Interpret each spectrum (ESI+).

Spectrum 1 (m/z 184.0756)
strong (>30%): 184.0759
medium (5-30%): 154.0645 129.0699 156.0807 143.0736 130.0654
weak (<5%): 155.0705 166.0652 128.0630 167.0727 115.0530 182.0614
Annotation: [M+H]+ of C12H9NO; a weak lead is Phenoxazine, c1ccc2c(c1)Nc1ccccc1O2 or something close to it. (p = 0.51). Observed at 658 s.
Ranked candidates for C12H9NO [M+H]+: Phenoxazine, c1ccc2c(c1)Nc1ccccc1O2 (44%); none of these (56%)
Assigned peaks: 184.0759 precursor; 167.0727 C12H9N+•; 166.0652 C12H8N+ (loss of H2O); 156.0807 C11H10N+ (loss of CO); 154.0645 C11H8N+ (loss of CH2O); 143.0736 C10H9N+•; 130.0654 C9H8N+ (loss of C3H2O); 129.0699 C10H9+ (loss of C2HNO); 128.0630 C10H8+•

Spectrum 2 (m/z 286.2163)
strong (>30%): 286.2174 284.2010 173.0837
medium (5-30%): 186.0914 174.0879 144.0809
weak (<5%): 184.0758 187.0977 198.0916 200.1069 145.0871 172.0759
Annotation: [M+H]+ of C19H27NO, probably HMNQ, CCCCCCCCCc1[nH]c2ccccc2c(=O)c1C. Observed at 690 s.

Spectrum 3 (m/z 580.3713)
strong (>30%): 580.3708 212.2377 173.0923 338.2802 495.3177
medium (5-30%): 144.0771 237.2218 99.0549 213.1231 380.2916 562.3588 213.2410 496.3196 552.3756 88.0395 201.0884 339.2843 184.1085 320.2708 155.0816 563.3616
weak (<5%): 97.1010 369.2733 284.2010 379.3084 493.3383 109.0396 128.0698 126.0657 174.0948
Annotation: Low-mass fragments fit 173.0923 C7H13N2O3+, 155.0816 C7H11N2O2+, 144.0771 C5H10N3O2+, 99.0549 C4H7N2O+, 88.0395 C3H6NO2+. Formula candidates: C30H46N9O3+, score 0.08. Observed at 699 s.

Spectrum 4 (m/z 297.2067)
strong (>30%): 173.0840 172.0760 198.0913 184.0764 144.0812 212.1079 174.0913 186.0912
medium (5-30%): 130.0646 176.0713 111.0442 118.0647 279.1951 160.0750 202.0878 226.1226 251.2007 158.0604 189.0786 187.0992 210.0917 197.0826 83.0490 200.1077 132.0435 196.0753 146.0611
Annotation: Neutral losses: CH2O2 to 251.2007. Low-mass fragments fit 144.0812 C10H10N+, 130.0646 C9H8N+, 118.0647 C8H8N+, 111.0442 C6H7O2+, 83.0490 C5H7O+. Commonly read as 130.0646 (indole methylene), though other structures fit. Observed at 687 s.

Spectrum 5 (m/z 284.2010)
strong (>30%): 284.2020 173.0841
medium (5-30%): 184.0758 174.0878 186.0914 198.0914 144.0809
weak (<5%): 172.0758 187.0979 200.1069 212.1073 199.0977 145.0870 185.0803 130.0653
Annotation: [M+H]+ of C19H25NO; best candidate, uncertain: 3-methyl-2-[(E)-non-2-enyl]-1H-quinolin-4-one, CCCCCCC=CCc1[nH]c2ccccc2c(=O)c1C. (p = 0.62). Observed at 686 s.
Ranked candidates for C19H25NO [M+H]+: 3-methyl-2-[(E)-non-2-enyl]-1H-quinolin-4-one, CCCCCCC=CCc1[nH]c2ccccc2c(=O)c1C (62%); 2-methyl-3-[(Z)-non-2-enyl]-1H-quinolin-4-one, CCCCCCC=CCc1c(C)[nH]c2ccccc2c1=O (6%); none of these (32%)
Assigned peaks: 284.2020 precursor; 212.1073 C14H14NO+ (loss of C5H12); 200.1069 C13H14NO+ (loss of C6H12); 198.0914 C13H12NO+ (loss of C6H14); 186.0914 C12H12NO+ (loss of C7H14); 184.0758 C12H10NO+; 173.0841 C11H11NO+•; 172.0758 C11H10NO+; 144.0809 C10H10N+; 130.0653 C9H8N+

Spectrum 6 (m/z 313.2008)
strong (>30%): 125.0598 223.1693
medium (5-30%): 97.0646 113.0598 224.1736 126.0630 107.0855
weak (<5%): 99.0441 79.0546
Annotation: Ion C17H29O5+, likely [M+H]+ of C17H28O5; structure open. (p = 0.73). Observed at 695 s.
Assigned peaks: 223.1693 C14H23O2+ (loss of C3H6O3); 125.0598 C7H9O2+; 113.0598 C6H9O2+; 107.0855 C8H11+; 97.0646 C6H9O+

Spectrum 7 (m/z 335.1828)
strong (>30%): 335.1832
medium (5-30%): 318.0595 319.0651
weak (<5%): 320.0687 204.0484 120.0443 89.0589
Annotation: Ion formula probably C17H28NaO5+. This ion alone may not settle the call. Observed at 696 s.

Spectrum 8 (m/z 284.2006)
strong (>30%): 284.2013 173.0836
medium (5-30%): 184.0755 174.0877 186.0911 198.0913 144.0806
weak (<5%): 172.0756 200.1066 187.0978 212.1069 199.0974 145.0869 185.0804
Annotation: [M+H]+ of C19H25NO; best candidate, uncertain: 3-methyl-2-[(E)-non-2-enyl]-1H-quinolin-4-one, CCCCCCC=CCc1[nH]c2ccccc2c(=O)c1C. (p = 0.62). Observed at 655 s.
Ranked candidates for C19H25NO [M+H]+: 3-methyl-2-[(E)-non-2-enyl]-1H-quinolin-4-one, CCCCCCC=CCc1[nH]c2ccccc2c(=O)c1C (62%); 2-methyl-3-[(Z)-non-2-enyl]-1H-quinolin-4-one, CCCCCCC=CCc1c(C)[nH]c2ccccc2c1=O (6%); none of these (32%)
Assigned peaks: 284.2013 precursor; 212.1069 C14H14NO+ (loss of C5H12); 200.1066 C13H14NO+ (loss of C6H12); 198.0913 C13H12NO+ (loss of C6H14); 186.0911 C12H12NO+ (loss of C7H14); 184.0755 C12H10NO+; 173.0836 C11H11NO+•; 172.0756 C11H10NO+; 144.0806 C10H10N+

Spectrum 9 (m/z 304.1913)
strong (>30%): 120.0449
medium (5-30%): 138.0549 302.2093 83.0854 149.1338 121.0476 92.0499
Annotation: Ion formula probably C18H26NO3+. (p = 0.51). Observed at 730 s.
Assigned peaks: 138.0549 C7H8NO2+; 120.0449 C7H6NO+; 92.0499 C6H6N+; 83.0854 C6H11+

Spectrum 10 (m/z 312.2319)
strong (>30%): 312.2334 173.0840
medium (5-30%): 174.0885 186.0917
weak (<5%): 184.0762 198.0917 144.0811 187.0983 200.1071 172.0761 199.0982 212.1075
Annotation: [M+H]+ of C21H29NO; a weak lead is CCCCCCCCC=CCc1[nH]c2ccccc2c(=O)c1C or something close to it. (p = 0.56). Observed at 753 s.
Ranked candidates for C21H29NO [M+H]+: CCCCCCCCC=CCc1[nH]c2ccccc2c(=O)c1C (56%); CCCCCCCC=CCCc1cc(=O)c2ccccc2n1C (in silico) (4%); none of these (40%)
Assigned peaks: 312.2334 precursor; 200.1071 C13H14NO+; 198.0917 C13H12NO+; 186.0917 C12H12NO+; 184.0762 C12H10NO+; 173.0840 C11H11NO+•; 172.0761 C11H10NO+; 144.0811 C10H10N+

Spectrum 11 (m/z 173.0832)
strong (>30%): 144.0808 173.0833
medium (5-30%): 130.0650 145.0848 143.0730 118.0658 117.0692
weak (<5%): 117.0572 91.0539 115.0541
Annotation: Low-mass fragments fit 144.0808 C10H10N+, 130.0650 C9H8N+. Commonly read as 130.0650 (indole methylene), though other structures fit. Observed at 659 s.

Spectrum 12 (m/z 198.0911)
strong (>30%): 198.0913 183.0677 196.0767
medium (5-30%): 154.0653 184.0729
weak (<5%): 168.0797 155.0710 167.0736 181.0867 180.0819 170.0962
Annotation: Ion C13H12NO+, likely [M+H]+ of C13H11NO; structure open. (p = 0.87). Observed at 658 s.
Assigned peaks: 198.0913 precursor; 183.0677 C12H9NO+•; 170.0962 C12H12N+ (loss of CO); 154.0653 C11H8N+ (loss of C2H4O)

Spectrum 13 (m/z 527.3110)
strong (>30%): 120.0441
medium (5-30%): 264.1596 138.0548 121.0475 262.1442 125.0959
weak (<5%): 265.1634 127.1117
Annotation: Ion formula probably C30H43N2O6+. (p = 0.81). Observed at 653 s.
Ranked candidates for C15H21NO3 [2M+H]+: N-octanoylanthranilic acid, CCCCCCCC(=O)Nc1ccccc1C(=O)O (26%); octanoyl 2-aminobenzoate, CCCCCCCC(=O)OC(=O)c1ccccc1N (5%); none of these (69%)
Assigned peaks: 264.1596 C15H22NO3+; 262.1442 C15H20NO3+; 138.0548 C7H8NO2+; 125.0959 C8H13O+; 120.0441 C7H6NO+

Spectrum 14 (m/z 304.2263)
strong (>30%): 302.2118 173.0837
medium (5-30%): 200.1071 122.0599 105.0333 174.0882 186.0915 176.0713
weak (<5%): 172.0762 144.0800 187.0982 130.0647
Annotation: Ion formula probably C19H30NO2+. Observed at 704 s.

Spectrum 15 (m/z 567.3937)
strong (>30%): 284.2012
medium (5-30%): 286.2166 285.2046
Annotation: Ion formula probably C38H51N2O2+. (p = 0.81). Observed at 688 s.
Assigned peaks: 286.2166 C19H28NO+; 284.2012 C19H26NO+

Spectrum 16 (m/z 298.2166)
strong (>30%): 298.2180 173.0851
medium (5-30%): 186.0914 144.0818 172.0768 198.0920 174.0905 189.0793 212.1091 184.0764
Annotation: The ion is C20H28NO+. A better scan would help confirm this. Observed at 756 s.

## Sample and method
Sample origin: Burkholderia thailandensis
MS platform: impact II
Material: bacterial culture extract
Keywords: microbeMAAST, Burkholderia, Virbrio
